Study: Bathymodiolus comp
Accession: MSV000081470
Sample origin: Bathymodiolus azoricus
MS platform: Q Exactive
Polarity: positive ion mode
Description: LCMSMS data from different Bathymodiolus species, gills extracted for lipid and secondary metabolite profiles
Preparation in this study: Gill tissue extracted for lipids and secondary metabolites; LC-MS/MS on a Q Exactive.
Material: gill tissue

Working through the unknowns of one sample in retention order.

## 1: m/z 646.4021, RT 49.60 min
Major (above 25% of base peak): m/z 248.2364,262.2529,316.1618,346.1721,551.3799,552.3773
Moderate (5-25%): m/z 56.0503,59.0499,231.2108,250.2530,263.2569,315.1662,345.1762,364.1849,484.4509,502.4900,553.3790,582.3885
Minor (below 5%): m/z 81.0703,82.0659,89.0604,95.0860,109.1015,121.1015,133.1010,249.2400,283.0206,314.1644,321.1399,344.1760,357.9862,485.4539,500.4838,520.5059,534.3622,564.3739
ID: Fragments with one fitting formula: 59.0499 C3H7O+, 56.0503 C3H6N+.

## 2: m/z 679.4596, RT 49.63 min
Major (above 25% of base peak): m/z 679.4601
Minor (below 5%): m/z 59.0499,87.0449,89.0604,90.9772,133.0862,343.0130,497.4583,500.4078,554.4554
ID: Tentative composition C33H68NaO12+. Likely class: Organooxygen compounds. This ion alone may not settle the call. Confidence 0.89.
Peaks:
679.4601 C33H68NaO12+ (precursor)
497.4583 C31H61O4+ loss of C2H7NaO8
133.0862 C6H13O3+
89.0604 C4H9O2+
87.0449 C4H7O2+
59.0499 C3H7O+

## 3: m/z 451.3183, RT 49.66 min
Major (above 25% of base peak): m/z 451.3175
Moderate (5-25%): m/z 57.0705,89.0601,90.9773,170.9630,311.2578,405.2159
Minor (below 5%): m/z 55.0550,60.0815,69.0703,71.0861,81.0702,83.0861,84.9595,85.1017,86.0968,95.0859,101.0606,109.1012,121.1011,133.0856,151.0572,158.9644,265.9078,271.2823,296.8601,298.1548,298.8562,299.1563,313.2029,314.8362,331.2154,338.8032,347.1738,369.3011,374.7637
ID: Fragments with one fitting formula: 121.1011 C9H13+, 109.1012 C8H13+, 101.0606 C5H9O2+, 95.0859 C7H11+, 89.0601 C4H9O2+, 86.0968 C5H12N+, 85.1017 C6H13+, 83.0861 C6H11+, 81.0702 C6H9+, 71.0861 C5H11+, 69.0703 C5H9+, 60.0815 C3H10N+, 57.0705 C4H9+, 55.0550 C4H7+.

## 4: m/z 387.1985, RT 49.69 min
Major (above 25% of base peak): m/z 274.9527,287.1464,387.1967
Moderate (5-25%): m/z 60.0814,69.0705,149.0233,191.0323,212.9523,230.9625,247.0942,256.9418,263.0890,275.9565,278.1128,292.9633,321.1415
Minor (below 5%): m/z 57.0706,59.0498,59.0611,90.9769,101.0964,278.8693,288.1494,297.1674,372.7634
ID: Fragments with one fitting formula: 69.0705 C5H9+, 60.0814 C3H10N+.

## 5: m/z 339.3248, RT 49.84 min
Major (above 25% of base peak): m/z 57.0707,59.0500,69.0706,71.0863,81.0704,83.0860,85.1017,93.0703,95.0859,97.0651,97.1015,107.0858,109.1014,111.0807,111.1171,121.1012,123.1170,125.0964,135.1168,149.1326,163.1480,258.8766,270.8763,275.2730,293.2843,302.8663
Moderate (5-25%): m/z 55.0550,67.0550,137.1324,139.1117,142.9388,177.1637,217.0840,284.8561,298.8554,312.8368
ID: Tentatively 8-hydroxydocosanoic acid, CCCCCCCCCCCCCCC(O)CCCCCCC(=O)O or a related isomer (C22H44O3, [M+H-H2O]+). Likely class: Fatty Acyls. Confidence 0.51.
Peaks:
293.2843 C20H37O+ loss of C2H6O
275.2730 C20H35+ loss of C2H8O2
177.1637 C13H21+ loss of C9H22O2
163.1480 C12H19+ loss of C10H24O2
149.1326 C11H17+ loss of C11H26O2
139.1117 C9H15O+
137.1324 C10H17+
135.1168 C10H15+
125.0964 C8H13O+
123.1170 C9H15+
121.1012 C9H13+
111.1171 C8H15+
111.0807 C7H11O+
109.1014 C8H13+
107.0858 C8H11+
97.1015 C7H13+
97.0651 C6H9O+
95.0859 C7H11+
93.0703 C7H9+
85.1017 C6H13+
83.0860 C6H11+
81.0704 C6H9+
71.0863 C5H11+
69.0706 C5H9+
67.0550 C5H7+
59.0500 C3H7O+
57.0707 C4H9+
55.0550 C4H7+

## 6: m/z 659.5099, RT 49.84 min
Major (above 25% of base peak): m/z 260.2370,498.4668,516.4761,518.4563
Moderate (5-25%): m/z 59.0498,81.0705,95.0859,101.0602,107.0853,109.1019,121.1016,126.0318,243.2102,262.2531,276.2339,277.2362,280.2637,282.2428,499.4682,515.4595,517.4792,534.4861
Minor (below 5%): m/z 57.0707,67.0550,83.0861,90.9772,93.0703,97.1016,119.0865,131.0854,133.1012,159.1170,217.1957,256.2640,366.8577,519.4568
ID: Fragments with one fitting formula: 121.1016 C9H13+, 109.1019 C8H13+, 107.0853 C8H11+, 101.0602 C5H9O2+, 95.0859 C7H11+, 81.0705 C6H9+, 59.0498 C3H7O+.

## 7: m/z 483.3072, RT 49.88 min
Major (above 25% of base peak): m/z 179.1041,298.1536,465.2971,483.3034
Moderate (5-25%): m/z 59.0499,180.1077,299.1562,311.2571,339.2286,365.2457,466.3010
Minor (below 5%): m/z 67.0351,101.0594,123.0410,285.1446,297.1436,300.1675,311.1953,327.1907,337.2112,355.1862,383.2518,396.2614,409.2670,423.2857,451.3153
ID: Precursor loses H2O to 465.2971. Fragments with one fitting formula: 59.0499 C3H7O+.

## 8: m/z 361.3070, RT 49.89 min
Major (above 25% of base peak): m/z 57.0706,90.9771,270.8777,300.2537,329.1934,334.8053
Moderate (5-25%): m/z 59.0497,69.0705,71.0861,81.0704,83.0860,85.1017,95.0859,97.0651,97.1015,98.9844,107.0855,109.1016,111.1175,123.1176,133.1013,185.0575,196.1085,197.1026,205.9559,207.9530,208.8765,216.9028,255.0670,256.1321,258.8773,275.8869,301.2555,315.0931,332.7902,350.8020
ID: Composition C22H42NaO2+; not identified further. This ion alone may not settle the call. Some main peaks are unassigned, so the spectrum may be mixed.

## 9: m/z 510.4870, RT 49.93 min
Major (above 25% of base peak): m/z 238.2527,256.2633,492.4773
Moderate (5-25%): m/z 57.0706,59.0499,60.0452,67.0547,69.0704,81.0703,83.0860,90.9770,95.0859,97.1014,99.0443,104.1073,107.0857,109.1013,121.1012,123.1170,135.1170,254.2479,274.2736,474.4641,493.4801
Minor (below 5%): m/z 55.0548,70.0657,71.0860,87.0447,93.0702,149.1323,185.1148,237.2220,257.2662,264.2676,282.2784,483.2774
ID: A weak lead: Cer 32:1;O2, C32H63NO3, [M+H]+. Confidence 0.62.
Peaks:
492.4773 C32H62NO2+ loss of H2O
274.2736 C16H36NO2+
256.2633 C16H34NO+
254.2479 C16H32NO+
238.2527 C16H32N+
135.1170 C10H15+
123.1170 C9H15+
121.1012 C9H13+
109.1013 C8H13+
107.0857 C8H11+
104.1073 C5H14NO+
99.0443 C5H7O2+
97.1014 C7H13+
95.0859 C7H11+
83.0860 C6H11+
81.0703 C6H9+
69.0704 C5H9+
67.0547 C5H7+
60.0452 C2H6NO+
59.0499 C3H7O+
57.0706 C4H9+

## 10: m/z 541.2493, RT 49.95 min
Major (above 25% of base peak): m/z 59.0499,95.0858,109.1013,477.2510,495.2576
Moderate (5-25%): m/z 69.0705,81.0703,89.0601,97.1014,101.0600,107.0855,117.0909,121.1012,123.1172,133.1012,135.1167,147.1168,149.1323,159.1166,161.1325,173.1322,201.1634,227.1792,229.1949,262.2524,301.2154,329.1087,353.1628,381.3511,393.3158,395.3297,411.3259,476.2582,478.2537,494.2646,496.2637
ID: Fragments with one fitting formula: 173.1322 C13H17+, 161.1325 C12H17+, 159.1166 C12H15+, 149.1323 C11H17+, 147.1168 C11H15+, 135.1167 C10H15+, 133.1012 C10H13+, 123.1172 C9H15+, 121.1012 C9H13+, 109.1013 C8H13+, 107.0855 C8H11+, 101.0600 C5H9O2+, 97.1014 C7H13+, 95.0858 C7H11+, 89.0601 C4H9O2+, 81.0703 C6H9+, 69.0705 C5H9+, 59.0499 C3H7O+.

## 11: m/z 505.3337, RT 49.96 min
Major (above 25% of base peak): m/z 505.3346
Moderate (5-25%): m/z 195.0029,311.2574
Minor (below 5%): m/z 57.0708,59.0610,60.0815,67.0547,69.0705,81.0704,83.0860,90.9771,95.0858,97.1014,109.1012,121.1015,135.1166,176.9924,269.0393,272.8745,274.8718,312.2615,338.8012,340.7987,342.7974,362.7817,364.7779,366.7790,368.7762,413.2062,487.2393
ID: Tentative composition C24H50NaO9+. This ion alone may not settle the call.

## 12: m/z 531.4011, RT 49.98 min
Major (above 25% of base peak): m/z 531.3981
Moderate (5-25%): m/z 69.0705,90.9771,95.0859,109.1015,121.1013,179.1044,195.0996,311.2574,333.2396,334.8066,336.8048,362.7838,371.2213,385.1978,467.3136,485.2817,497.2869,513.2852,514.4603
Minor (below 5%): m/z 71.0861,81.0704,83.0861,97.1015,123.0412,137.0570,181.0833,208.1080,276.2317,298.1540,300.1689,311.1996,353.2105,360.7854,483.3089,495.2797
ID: Fragments with one fitting formula: 121.1013 C9H13+, 109.1015 C8H13+, 97.1015 C7H13+, 95.0859 C7H11+, 83.0861 C6H11+, 81.0704 C6H9+, 71.0861 C5H11+, 69.0705 C5H9+.

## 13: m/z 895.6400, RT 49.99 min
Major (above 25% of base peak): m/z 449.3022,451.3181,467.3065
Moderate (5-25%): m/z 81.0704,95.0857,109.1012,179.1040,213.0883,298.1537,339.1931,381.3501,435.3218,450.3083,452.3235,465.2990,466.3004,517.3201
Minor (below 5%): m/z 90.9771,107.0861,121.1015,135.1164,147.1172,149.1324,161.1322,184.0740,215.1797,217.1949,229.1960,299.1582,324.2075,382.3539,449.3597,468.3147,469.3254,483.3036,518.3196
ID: Fragments with one fitting formula: 109.1012 C8H13+, 95.0857 C7H11+, 81.0704 C6H9+.

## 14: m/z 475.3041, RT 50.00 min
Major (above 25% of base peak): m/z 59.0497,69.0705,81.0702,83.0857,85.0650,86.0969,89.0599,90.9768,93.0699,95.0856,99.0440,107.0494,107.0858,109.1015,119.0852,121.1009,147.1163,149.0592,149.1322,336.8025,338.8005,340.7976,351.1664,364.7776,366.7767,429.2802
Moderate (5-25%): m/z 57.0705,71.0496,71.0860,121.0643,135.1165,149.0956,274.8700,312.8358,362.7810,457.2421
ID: Fragments with one fitting formula: 149.1322 C11H17+, 135.1165 C10H15+, 121.1009 C9H13+, 119.0852 C9H11+, 109.1015 C8H13+, 107.0858 C8H11+, 107.0494 C7H7O+, 95.0856 C7H11+, 93.0699 C7H9+, 89.0599 C4H9O2+, 86.0969 C5H12N+, 85.0650 C5H9O+, 83.0857 C6H11+, 81.0702 C6H9+, 71.0860 C5H11+, 71.0496 C4H7O+, 69.0705 C5H9+, 59.0497 C3H7O+, 57.0705 C4H9+.

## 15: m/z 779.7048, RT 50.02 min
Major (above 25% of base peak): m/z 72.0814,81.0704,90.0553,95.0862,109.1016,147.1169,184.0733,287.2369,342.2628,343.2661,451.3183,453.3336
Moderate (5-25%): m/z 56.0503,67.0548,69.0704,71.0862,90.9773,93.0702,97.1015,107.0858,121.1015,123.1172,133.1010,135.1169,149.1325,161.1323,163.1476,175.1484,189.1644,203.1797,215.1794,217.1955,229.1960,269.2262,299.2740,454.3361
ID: Fragments with one fitting formula: 161.1323 C12H17+, 149.1325 C11H17+, 147.1169 C11H15+, 135.1169 C10H15+, 133.1010 C10H13+, 123.1172 C9H15+, 121.1015 C9H13+, 109.1016 C8H13+, 107.0858 C8H11+, 97.1015 C7H13+, 95.0862 C7H11+, 93.0702 C7H9+, 90.0553 C3H8NO2+, 81.0704 C6H9+, 72.0814 C4H10N+, 71.0862 C5H11+, 69.0704 C5H9+, 67.0548 C5H7+, 56.0503 C3H6N+.

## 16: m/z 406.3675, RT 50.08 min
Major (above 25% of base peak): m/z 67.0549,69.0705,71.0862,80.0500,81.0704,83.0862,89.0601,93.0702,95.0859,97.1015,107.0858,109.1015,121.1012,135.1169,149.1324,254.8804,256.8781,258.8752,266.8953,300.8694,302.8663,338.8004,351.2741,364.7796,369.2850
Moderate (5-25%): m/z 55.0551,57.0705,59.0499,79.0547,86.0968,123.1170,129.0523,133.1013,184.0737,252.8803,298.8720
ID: Tentative composition C26H48NO2+. Confidence 0.58.
Peaks:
149.1324 C11H17+
135.1169 C10H15+
133.1013 C10H13+
123.1170 C9H15+
121.1012 C9H13+
109.1015 C8H13+
107.0858 C8H11+
97.1015 C7H13+
95.0859 C7H11+
93.0702 C7H9+
86.0968 C5H12N+
83.0862 C6H11+
81.0704 C6H9+
80.0500 C5H6N+
79.0547 C6H7+
71.0862 C5H11+
69.0705 C5H9+
67.0549 C5H7+
59.0499 C3H7O+
57.0705 C4H9+
55.0551 C4H7+
